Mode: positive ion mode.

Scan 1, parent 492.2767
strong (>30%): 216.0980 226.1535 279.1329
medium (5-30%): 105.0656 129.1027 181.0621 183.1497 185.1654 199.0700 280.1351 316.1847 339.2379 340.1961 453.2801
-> Fragments with one fitting formula: 129.1027 C6H13N2O+, 105.0656 C3H9N2O2+. Observed at 3.5 min.

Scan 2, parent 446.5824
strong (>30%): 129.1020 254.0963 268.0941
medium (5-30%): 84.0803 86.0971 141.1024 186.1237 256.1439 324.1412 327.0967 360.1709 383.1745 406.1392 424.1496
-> Fragments with one fitting formula: 86.0971 C5H12N+, 84.0803 C5H10N+. Observed at 3.5 min.

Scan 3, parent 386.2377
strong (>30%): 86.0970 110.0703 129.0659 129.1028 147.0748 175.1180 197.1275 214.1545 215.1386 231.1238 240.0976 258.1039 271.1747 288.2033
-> Fragments with one fitting formula: 129.1028 C6H13N2O+, 86.0970 C5H12N+. Often a marker: 86.0970 (leucine or isoleucine immonium); isomers are possible. Observed at 3.5 min.

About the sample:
Source given for the study: food metagenome
Mass spectrometer: maXis
Setting: solid material, frozen
Method: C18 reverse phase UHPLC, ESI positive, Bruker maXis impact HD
Material: Cheese_cow_semi_hard_or_soft
Extract: ethanol-water (19:1)
Data set: GFOP - Food - Beverage - Data set 1
Tags: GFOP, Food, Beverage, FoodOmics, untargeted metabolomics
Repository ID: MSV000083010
